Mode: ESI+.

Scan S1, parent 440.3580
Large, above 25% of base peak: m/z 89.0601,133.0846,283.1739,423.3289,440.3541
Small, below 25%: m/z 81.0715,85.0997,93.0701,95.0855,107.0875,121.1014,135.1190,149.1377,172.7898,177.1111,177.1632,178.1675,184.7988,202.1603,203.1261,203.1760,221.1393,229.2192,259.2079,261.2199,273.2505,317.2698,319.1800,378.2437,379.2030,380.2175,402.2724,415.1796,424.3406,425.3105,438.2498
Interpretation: Likely formula C22H46O7 ([M+NH4]+, ion C22H50NO7+). A better scan would help confirm this. Estimated probability 0.92. Eluted at 5.9 min.
Chance of each structure for C22H46O7 [M+NH4]+: 0.37 CCCCCCCCCCOCCOCCOCCOCCOCCOCCO | 0.04 CCCCCCCCC(C)OCCOCCOCCOCCOCCOCCO (in silico) | 0.04 CCCCCC(CCC)COCCOCCOCCOCCOCCOCCO | 0.55 not listed
Assigned peaks: m/z 89.0601 C4H9O2+ | m/z 93.0701 C7H9+ | m/z 95.0855 C7H11+ | m/z 121.1014 C9H13+ | m/z 133.0846 C6H13O3+ | m/z 177.1111 C8H17O4+ | m/z 177.1632 C13H21+ | m/z 203.1261 C10H19O4+ | m/z 221.1393 C10H21O5+ | m/z 283.1739 C12H27O7+ (loss of C10H23N) | m/z 423.3289 C22H47O7+ (loss of NH3) | m/z 440.3541 C22H50NO7+ (precursor)

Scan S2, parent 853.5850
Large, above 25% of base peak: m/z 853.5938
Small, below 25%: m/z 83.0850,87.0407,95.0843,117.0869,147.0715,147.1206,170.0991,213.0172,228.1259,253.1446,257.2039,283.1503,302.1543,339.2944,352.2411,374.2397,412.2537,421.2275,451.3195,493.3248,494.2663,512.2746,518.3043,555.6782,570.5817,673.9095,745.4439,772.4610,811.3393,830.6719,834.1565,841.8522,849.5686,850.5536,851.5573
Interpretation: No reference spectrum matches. No formula scored well. Low-mass fragments fit 83.0850 C6H11+. Eluted at 6.1 min.

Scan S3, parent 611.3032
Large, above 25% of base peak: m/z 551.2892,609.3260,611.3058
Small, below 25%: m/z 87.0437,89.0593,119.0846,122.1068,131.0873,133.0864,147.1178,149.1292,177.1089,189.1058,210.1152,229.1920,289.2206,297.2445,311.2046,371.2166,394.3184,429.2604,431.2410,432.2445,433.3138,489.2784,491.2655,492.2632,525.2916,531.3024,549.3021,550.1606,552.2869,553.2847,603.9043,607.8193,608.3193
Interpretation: Best ion formula, uncertain: C29H48NaO12+. A better scan would help confirm this. Estimated probability 0.88. Eluted at 6.0 min.
Assigned peaks: m/z 87.0437 C4H7O2+ | m/z 89.0593 C4H9O2+ | m/z 119.0846 C9H11+ | m/z 133.0864 C6H13O3+ | m/z 311.2046 C14H31O7+ | m/z 371.2166 C21H32NaO4+ | m/z 431.2410 C23H36NaO6+ (loss of C6H12O6) | m/z 433.3138 C23H45O7+ (loss of C6H3NaO5) | m/z 489.2784 C26H42NaO7+ (loss of C3H6O5) | m/z 491.2655 C27H39O8+ (loss of C2H9NaO4) | m/z 525.2916 C24H45O12+ (loss of C5H3Na) | m/z 549.3021 C28H46NaO9+ (loss of CH2O3) | m/z 552.2869 C27H45NaO10+• | m/z 611.3058 C29H48NaO12+ (precursor)

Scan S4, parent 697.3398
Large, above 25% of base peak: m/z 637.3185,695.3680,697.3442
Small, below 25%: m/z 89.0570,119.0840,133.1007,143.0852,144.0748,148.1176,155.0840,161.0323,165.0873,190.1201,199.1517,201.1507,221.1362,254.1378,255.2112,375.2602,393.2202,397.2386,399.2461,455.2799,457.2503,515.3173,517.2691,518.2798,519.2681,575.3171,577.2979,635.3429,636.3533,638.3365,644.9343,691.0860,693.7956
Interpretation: Best ion formula, uncertain: C33H54NaO14+. A better scan would help confirm this. Eluted at 6.1 min.

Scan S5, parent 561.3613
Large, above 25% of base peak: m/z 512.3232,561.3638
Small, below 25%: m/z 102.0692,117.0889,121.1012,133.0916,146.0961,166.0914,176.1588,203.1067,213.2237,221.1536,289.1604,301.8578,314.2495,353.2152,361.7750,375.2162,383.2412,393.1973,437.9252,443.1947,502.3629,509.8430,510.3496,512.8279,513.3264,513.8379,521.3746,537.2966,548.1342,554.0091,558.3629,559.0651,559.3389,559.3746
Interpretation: Composition C27H54NaO10+; not identified further. Another ion of the same compound would help confirm this. Eluted at 5.9 min.

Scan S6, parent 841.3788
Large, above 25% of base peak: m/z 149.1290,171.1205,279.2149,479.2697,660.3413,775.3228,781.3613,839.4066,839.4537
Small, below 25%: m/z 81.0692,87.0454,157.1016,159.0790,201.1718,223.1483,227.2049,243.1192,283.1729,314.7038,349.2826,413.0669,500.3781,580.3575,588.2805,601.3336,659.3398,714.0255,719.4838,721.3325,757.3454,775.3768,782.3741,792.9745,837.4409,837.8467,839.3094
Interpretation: Best ion formula, uncertain: C41H54N8NaO10+. A better scan would help confirm this. Estimated probability 0.66. Eluted at 6.0 min.
Assigned peaks: m/z 81.0692 C6H9+ | m/z 157.1016 C12H13+ | m/z 159.0790 C9H9N3+• | m/z 171.1205 C5H16N4NaO+ | m/z 223.1483 C17H19+ | m/z 781.3613 C39H50N8NaO8+ (loss of C2H4O2)

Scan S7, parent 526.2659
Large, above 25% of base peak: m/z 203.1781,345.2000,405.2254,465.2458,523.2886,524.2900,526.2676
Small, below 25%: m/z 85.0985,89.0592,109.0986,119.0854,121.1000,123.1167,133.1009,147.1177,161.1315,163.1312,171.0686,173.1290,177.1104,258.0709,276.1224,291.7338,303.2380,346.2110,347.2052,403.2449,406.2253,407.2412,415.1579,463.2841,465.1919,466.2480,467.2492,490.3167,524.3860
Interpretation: Best ion formula, uncertain: C26H40NO10+. This spectrum alone may not be enough to confirm it. Estimated probability 0.62. Eluted at 5.8 min.
Assigned peaks: m/z 89.0592 C4H9O2+ | m/z 119.0854 C9H11+ | m/z 121.1000 C9H13+ | m/z 123.1167 C9H15+ | m/z 133.1009 C10H13+ | m/z 161.1315 C12H17+ | m/z 203.1781 C15H23+ | m/z 276.1224 C15H18NO4+ | m/z 346.2110 C21H30O4+• | m/z 403.2449 C24H35O5+ (loss of C2H5NO5) | m/z 405.2254 C23H33O6+ (loss of C3H7NO4) | m/z 407.2412 C23H35O6+ (loss of C3H5NO4) | m/z 415.1579 C19H27O10+ (loss of C7H13N) | m/z 465.2458 C25H37O8+ (loss of CH3NO2) | m/z 526.2676 C26H40NO10+ (precursor)

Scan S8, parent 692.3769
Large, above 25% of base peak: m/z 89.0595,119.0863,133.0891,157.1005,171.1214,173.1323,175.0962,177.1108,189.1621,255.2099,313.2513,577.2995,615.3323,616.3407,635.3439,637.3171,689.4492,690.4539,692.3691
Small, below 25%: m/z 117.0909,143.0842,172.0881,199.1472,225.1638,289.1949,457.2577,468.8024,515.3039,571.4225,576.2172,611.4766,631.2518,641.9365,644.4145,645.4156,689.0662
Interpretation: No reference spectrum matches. No formula scored well. Low-mass fragments fit 173.1323 C13H17+, 157.1005 C12H13+, 119.0863 C9H11+, 89.0595 C4H9O2+. Commonly read as 89.0595 (polyethylene glycol unit), though other structures fit. Eluted at 6.1 min.

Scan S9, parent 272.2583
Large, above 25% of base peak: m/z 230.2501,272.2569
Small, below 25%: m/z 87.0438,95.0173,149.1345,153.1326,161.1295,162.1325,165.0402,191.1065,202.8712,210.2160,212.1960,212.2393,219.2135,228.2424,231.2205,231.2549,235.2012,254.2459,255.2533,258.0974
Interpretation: Composition C16H34NO2+; not identified further. A better scan would help confirm this. Eluted at 6.0 min.

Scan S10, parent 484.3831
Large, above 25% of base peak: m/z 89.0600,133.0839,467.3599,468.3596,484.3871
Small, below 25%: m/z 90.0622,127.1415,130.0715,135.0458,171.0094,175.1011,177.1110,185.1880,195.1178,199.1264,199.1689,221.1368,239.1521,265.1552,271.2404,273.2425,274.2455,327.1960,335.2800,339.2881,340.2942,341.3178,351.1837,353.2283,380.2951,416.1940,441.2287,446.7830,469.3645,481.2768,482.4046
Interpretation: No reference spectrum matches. No formula scored well. Low-mass fragments fit 89.0600 C4H9O2+. Commonly read as 89.0600 (polyethylene glycol unit), though other structures fit. Eluted at 5.9 min.

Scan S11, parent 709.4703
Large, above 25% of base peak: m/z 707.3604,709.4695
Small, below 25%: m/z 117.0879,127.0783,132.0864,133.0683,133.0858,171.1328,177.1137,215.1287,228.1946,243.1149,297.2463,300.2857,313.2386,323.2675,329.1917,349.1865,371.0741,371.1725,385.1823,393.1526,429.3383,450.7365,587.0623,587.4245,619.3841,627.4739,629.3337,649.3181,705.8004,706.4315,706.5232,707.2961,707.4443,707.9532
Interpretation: Best ion formula, uncertain: C34H70NaO13+. Another ion of the same compound would help confirm this. Eluted at 5.9 min.

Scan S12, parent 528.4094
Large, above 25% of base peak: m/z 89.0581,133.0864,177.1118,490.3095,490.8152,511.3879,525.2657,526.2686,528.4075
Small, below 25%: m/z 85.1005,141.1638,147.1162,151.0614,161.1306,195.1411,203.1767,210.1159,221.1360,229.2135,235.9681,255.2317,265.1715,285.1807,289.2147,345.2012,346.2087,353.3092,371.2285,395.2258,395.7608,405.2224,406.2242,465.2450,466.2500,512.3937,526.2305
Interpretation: Best ion formula, uncertain: C26H58NO9+. A better scan would help confirm this. Some main peaks are unassigned, so the spectrum may be mixed. Eluted at 5.9 min.

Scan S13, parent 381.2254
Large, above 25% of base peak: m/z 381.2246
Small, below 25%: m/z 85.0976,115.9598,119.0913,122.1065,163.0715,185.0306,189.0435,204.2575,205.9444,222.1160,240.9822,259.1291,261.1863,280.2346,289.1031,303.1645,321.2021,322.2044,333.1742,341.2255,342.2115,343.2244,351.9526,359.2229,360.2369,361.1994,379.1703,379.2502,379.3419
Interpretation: Best ion formula, uncertain: C19H34NaO6+. A better scan would help confirm this. Eluted at 6.1 min.

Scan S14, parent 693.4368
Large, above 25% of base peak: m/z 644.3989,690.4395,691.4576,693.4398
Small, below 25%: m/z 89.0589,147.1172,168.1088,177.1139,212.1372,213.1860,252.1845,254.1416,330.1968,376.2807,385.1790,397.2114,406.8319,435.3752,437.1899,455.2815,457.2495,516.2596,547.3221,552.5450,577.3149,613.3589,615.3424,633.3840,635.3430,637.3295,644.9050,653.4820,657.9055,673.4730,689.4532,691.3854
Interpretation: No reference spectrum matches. No formula scored well. Low-mass fragments fit 147.1172 C11H15+, 89.0589 C4H9O2+. Commonly read as 89.0589 (polyethylene glycol unit), though other structures fit. Eluted at 5.9 min.

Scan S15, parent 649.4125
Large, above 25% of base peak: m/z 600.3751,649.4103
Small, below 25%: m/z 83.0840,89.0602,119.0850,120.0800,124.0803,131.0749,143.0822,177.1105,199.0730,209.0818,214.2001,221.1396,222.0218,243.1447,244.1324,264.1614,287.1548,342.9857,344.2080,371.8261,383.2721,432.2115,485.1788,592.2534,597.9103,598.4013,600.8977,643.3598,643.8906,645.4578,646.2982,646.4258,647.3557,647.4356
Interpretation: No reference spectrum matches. No formula scored well. Low-mass fragments fit 120.0800 C8H10N+, 119.0850 C9H11+, 89.0602 C4H9O2+. Eluted at 6.0 min.

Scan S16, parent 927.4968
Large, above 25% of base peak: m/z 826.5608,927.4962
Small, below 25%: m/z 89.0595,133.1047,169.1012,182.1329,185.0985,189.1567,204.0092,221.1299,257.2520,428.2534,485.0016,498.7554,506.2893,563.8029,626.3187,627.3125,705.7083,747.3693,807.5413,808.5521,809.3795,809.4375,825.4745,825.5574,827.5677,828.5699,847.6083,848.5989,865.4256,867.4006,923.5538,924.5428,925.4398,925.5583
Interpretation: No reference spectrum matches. No formula scored well. Low-mass fragments fit 169.1012 C13H13+, 89.0595 C4H9O2+. Eluted at 6.0 min.

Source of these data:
Organism or sample type: Homo sapiens
Instrument: maXis
Study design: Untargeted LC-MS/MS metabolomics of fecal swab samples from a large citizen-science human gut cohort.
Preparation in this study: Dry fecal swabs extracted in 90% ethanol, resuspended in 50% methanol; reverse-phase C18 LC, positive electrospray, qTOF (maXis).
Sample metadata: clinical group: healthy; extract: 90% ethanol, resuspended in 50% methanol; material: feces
Data set: AmericanGut3K dataset
